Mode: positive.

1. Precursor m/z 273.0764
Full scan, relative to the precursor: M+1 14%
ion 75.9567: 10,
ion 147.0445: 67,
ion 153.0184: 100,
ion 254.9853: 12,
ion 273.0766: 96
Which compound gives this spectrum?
Tentatively naringenin, O=C1CC(c2ccc(O)cc2)Oc2cc(O)cc(O)c21 or a related isomer (C15H12O5, [M+H]+). Estimated probability 0.53. It comes off at 4.9 min. Energy setting: 30.
Chance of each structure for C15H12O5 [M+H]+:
Naringenin chalcone, O=C(C=Cc1ccc(O)cc1)c1c(O)cc(O)cc1O (0.30)
naringenin, O=C1CC(c2ccc(O)cc2)Oc2cc(O)cc(O)c21 (0.07)
not listed (0.63)
Peak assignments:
147.0445 C9H7O2+ (loss of C6H6O3)
153.0184 C7H5O4+ (loss of C8H8O)
273.0766 C15H13O5+ precursor

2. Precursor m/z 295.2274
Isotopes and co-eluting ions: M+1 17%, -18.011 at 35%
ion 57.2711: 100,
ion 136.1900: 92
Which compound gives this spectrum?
Composition C18H31O3+; not identified further. This scan alone may not settle the call. Much of the strong signal is not assigned to this ion. It comes off at 5.0 min. Energy setting: 30.

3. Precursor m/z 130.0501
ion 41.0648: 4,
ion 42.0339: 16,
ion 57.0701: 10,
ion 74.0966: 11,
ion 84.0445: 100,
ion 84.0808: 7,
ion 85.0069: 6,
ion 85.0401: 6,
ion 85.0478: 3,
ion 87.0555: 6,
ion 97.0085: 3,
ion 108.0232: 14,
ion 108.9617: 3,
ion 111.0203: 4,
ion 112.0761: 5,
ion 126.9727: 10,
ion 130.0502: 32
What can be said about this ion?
[M+H]+ of C5H7NO3, probably Pyroglutamic acid, O=C1CCC(C(=O)O)N1. Class: Carboxylic acids and derivatives. Estimated probability 0.72. The spectrum may be mixed. It comes off at 5.0 min. Energy setting: 30.
Chance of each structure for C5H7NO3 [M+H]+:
Pyroglutamic acid, O=C1CCC(C(=O)O)N1 (0.72)
not listed (0.28)
Peak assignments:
42.0339 C2H4N+ (loss of C3H4O3)
84.0445 C4H6NO+ (loss of CH2O2)
130.0502 C5H8NO3+ precursor

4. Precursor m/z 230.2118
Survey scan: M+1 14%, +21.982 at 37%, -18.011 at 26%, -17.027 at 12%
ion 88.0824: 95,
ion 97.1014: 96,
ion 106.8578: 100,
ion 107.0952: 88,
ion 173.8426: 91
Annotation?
Tentative composition C13H28NO2+. It comes off at 5.1 min. Energy setting: 30.

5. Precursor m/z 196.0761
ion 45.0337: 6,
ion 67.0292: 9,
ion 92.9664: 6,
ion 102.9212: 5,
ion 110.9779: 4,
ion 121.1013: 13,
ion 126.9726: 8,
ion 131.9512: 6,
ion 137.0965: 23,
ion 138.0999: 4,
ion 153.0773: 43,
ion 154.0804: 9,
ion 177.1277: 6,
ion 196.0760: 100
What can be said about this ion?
Small ions: 121.1013 C9H13+, 45.0337 C2H5O+. The spectrum may be mixed. It comes off at 5.1 min. Energy setting: 30.

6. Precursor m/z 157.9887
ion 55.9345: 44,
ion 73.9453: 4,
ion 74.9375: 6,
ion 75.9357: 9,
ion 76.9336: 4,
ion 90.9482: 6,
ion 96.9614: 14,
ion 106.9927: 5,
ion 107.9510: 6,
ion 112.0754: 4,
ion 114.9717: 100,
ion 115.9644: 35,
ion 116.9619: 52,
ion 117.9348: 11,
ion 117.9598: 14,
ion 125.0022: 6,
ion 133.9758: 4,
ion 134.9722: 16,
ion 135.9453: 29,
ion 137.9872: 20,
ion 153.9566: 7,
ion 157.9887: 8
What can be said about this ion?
Reads as inorganic or metal-containing ion. Estimated probability 0.80. It comes off at 5.1 min. Energy setting: 30.

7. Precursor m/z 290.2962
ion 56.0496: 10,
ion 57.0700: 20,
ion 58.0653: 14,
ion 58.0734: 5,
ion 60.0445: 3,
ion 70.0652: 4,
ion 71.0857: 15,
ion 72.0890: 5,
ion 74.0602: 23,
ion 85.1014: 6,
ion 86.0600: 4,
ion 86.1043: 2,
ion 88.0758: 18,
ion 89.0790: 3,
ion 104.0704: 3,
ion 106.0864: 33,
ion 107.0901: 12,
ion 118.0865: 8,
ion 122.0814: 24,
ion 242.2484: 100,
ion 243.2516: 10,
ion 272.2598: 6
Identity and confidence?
Small ions: 88.0758 C4H10NO+, 85.1014 C6H13+, 74.0602 C3H8NO+, 71.0857 C5H11+, 58.0653 C3H8N+, 57.0700 C4H9+, 56.0496 C3H6N+. The spectrum may be mixed. It comes off at 5.2 min. Energy setting: 30.

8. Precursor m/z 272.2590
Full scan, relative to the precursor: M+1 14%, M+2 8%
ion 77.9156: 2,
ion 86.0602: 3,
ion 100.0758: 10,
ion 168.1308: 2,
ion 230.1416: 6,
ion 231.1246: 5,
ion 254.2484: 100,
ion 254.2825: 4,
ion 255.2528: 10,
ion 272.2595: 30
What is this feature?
Likely formula C16H33NO2 ([M+H]+, ion C16H34NO2+). Estimated probability 0.80. It comes off at 5.2 min. Energy setting: 30.
Chance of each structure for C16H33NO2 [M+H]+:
CCCCCCCCCCCCN1CCOC(O)C1 (in silico) (0.11)
not listed (0.89)
Peak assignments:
100.0758 C5H10NO+ (loss of C11H24O)
254.2484 C16H32NO+ (loss of H2O)
272.2595 C16H34NO2+ precursor

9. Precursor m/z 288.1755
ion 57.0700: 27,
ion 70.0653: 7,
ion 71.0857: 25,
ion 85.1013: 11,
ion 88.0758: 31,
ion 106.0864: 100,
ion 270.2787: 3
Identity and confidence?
Small ions: 106.0864 C4H12NO2+, 88.0758 C4H10NO+, 85.1013 C6H13+, 71.0857 C5H11+, 70.0653 C4H8N+, 57.0700 C4H9+. The spectrum may be mixed. It comes off at 5.2 min. Energy setting: 30.

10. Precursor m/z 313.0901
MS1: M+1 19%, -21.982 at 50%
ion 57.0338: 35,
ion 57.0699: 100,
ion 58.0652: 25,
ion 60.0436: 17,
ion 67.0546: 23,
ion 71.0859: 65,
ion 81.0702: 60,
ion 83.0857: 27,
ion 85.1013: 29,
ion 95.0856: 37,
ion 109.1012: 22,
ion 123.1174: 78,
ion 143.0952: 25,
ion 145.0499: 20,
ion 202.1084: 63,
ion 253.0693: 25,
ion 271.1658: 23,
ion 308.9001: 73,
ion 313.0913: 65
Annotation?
Losses from the precursor: C2H4O2 to 253.0693. Small ions: 145.0499 C6H9O4+, 109.1012 C8H13+, 95.0856 C7H11+, 85.1013 C6H13+, 83.0857 C6H11+, 81.0702 C6H9+, 71.0859 C5H11+, 67.0546 C5H7+, 58.0652 C3H8N+, 57.0699 C4H9+, 57.0338 C3H5O+. It comes off at 5.2 min. Energy setting: 30.

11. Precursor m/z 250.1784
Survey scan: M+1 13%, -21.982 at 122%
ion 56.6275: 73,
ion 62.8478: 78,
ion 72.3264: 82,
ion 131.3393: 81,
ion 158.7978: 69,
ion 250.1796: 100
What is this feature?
Composition C13H25NNaO2+; not identified further. This ion alone may not settle the call. Much of the strong signal is not assigned to this ion. It comes off at 5.2 min. Energy setting: 30.

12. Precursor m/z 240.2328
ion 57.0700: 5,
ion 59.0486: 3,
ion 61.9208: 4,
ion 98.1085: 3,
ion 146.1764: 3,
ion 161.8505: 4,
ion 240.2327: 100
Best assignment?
Tentative composition C15H30NO+. May be an in-source fragment. Estimated probability 0.52. It comes off at 5.3 min. Energy setting: 30.
Peak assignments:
57.0700 C4H9+ (loss of C11H21NO)
59.0486 C3H7O+ (loss of C12H23N)
240.2327 C15H30NO+ precursor

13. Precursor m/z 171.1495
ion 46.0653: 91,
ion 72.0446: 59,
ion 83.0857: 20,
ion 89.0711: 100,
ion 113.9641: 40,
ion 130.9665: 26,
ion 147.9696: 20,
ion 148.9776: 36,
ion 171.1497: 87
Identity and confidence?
[M+H]+ of C9H18N2O, probably 3-Cyclohexyl-1,1-dimethylurea, CN(C)C(=O)NC1CCCCC1. Class: Organic carbonic acids and derivatives. Estimated probability 0.87. It comes off at 5.3 min. Energy setting: 30.
Chance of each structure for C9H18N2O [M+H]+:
3-Cyclohexyl-1,1-dimethylurea, CN(C)C(=O)NC1CCCCC1 (0.87)
not listed (0.13)
Peak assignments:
46.0653 C2H8N+ (loss of C7H11NO)
72.0446 C3H6NO+ (loss of C6H13N)
83.0857 C6H11+ from *C1CCCCC1
89.0711 C3H9N2O+ (loss of C6H10)
171.1497 C9H19N2O+ precursor

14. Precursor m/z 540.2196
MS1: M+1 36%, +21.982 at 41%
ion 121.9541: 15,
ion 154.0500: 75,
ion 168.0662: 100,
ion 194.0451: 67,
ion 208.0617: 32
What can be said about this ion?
Small ions: 168.0662 C8H10NO3+, 154.0500 C7H8NO3+. It comes off at 5.3 min. Energy setting: 30.

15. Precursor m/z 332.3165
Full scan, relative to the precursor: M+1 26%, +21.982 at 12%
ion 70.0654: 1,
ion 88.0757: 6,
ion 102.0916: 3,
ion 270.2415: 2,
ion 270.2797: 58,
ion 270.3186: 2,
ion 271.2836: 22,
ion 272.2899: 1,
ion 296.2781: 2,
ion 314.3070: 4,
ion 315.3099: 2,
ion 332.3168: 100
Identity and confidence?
Likely formula C19H41NO3 ([M+H]+, ion C19H42NO3+). Estimated probability 0.83. It comes off at 5.3 min. Energy setting: 30.
Chance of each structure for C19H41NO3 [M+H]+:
CCCCCCCCCCCCCN(CCO)CCOCCO (in silico) (0.16)
not listed (0.84)
Peak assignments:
88.0757 C4H10NO+
102.0916 C5H12NO+
270.2797 C17H36NO+ (loss of C2H6O2)
314.3070 C19H40NO2+ (loss of H2O)
332.3168 C19H42NO3+ precursor

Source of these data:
Organism: Thermus thermophilus
Instrument: Thermo Orbitrap Exploris 120
Material: sterilized milk culture
Treatment: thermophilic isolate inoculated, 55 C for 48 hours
Group: thermophile
Strain: isolate AR1
Method: positive ion mode
Sample: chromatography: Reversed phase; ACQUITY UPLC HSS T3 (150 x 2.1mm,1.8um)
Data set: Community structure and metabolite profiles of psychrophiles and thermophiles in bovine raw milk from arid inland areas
